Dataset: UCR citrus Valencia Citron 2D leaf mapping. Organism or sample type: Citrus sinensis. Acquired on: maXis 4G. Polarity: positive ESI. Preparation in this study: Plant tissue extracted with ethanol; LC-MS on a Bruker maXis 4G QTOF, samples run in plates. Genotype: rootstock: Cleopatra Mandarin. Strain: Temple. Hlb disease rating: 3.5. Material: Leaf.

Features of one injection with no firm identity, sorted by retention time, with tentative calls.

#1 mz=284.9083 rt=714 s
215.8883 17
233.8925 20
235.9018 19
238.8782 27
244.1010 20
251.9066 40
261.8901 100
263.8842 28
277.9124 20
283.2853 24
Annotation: Reads as inorganic or metal-containing ion. Estimated probability 0.65.

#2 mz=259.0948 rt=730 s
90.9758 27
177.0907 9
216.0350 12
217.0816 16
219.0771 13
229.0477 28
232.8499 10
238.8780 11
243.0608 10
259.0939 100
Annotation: Best ion formula, uncertain: C15H15O4+.

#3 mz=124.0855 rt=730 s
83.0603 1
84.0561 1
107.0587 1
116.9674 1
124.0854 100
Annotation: Best ion formula, uncertain: C6H10N3+.

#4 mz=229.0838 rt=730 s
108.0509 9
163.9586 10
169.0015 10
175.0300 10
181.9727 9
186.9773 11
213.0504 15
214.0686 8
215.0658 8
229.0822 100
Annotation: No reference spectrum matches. No formula scored well.

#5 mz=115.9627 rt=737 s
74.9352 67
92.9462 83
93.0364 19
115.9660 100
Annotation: Reads as inorganic or metal-containing ion. A better scan would help confirm this. Estimated probability 0.78.

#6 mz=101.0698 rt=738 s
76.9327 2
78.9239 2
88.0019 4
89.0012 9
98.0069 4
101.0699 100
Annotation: Best ion formula, uncertain: C4H9N2O+. A better scan would help confirm this.

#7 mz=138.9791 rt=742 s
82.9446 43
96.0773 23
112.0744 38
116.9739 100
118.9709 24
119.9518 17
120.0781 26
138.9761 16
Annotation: Reads as inorganic or metal-containing ion. Estimated probability 0.65.

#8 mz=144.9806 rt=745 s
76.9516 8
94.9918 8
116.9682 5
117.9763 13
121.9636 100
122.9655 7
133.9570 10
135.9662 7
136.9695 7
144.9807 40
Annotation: Best ion formula, uncertain: C2H7ClO3P+. Much of the strong signal is not assigned to this ion.

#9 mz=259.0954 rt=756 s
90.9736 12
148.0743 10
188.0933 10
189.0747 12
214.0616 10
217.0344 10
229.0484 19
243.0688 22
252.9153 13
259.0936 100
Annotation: Composition C15H15O4+; not identified further. A better scan would help confirm this.

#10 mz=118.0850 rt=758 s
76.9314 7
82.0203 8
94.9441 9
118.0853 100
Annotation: Best ion formula, uncertain: C5H12NO2+.

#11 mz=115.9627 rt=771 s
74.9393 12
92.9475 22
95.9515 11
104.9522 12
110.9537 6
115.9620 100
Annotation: Reads as inorganic or metal-containing ion. Estimated probability 0.80.

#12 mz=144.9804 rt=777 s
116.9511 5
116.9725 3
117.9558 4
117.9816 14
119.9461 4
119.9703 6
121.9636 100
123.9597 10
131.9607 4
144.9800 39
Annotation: Reads as inorganic or metal-containing ion. Estimated probability 0.80.

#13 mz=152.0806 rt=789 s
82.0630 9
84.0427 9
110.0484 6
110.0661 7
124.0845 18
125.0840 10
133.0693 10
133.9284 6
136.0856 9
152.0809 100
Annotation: Likely formula C7H9N3O ([M+H]+, ion C7H10N3O+).

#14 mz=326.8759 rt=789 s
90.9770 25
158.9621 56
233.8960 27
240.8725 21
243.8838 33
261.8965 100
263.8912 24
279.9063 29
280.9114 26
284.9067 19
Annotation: Reads as inorganic or metal-containing ion. Estimated probability 0.65.

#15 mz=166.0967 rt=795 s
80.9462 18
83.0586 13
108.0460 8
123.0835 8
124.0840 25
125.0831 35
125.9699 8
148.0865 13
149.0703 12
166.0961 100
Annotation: Composition C8H12N3O+; not identified further. A better scan would help confirm this.

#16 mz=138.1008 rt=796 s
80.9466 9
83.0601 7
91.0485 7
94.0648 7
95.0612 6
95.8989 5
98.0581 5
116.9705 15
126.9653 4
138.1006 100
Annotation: Best ion formula, uncertain: C7H12N3+. A better scan would help confirm this.

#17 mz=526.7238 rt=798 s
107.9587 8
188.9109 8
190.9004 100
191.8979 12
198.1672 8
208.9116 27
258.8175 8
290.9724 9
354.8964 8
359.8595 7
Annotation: Reads as inorganic or metal-containing ion. Estimated probability 0.65.

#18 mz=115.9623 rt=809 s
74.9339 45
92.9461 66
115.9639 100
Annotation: Reads as inorganic or metal-containing ion. A better scan would help confirm this. Estimated probability 0.78.

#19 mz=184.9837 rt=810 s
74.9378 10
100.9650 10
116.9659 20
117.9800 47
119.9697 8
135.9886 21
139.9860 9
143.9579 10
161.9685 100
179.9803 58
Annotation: Reads as inorganic or metal-containing ion. Estimated probability 0.80.

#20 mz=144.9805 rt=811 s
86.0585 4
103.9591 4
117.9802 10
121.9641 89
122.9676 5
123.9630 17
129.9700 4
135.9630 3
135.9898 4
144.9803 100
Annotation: Reads as inorganic or metal-containing ion. Estimated probability 0.80.

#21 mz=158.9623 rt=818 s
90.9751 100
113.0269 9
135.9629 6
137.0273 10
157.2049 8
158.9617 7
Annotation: Reads as salt cluster ion (C2H2O4Na3+). A better scan would help confirm this. Estimated probability 0.95.

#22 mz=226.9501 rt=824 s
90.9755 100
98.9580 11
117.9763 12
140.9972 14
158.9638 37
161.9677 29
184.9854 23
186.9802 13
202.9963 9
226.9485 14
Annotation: Reads as inorganic or metal-containing ion. Estimated probability 0.80.

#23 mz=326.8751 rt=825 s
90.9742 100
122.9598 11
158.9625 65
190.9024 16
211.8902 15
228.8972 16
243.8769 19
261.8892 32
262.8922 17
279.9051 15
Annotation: Reads as inorganic or metal-containing ion. Estimated probability 0.65.

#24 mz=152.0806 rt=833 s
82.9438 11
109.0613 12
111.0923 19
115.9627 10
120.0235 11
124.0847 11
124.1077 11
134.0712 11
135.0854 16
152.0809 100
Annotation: Best ion formula, uncertain: C7H10N3O+.

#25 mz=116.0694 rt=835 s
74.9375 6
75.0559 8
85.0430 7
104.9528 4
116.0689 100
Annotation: Best ion formula, uncertain: C5H10NO2+.

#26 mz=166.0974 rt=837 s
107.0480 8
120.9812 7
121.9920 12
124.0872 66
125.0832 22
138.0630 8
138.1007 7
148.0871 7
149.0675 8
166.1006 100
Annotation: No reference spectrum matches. No formula scored well. Mass differences fit H2O to 148.0871, C2H2O to 124.0872. Fragments with one fitting formula: 138.1007 C7H12N3+.

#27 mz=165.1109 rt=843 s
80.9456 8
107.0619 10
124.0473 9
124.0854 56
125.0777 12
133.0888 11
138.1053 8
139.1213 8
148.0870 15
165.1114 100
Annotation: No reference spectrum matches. No formula scored well. Fragments with one fitting formula: 124.0854 C6H10N3+.

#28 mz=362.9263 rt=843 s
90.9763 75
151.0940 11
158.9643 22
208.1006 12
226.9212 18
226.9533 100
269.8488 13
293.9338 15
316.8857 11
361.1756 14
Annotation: Reads as inorganic or metal-containing ion. Estimated probability 0.65.

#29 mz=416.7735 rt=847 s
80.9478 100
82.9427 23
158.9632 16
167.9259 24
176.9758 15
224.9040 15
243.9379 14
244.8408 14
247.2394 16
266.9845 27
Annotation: Reads as inorganic or metal-containing ion. Estimated probability 0.65.

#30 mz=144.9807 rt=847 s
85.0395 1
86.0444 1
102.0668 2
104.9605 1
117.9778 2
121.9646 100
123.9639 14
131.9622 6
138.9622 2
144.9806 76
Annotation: Reads as inorganic or metal-containing ion. Estimated probability 0.80.
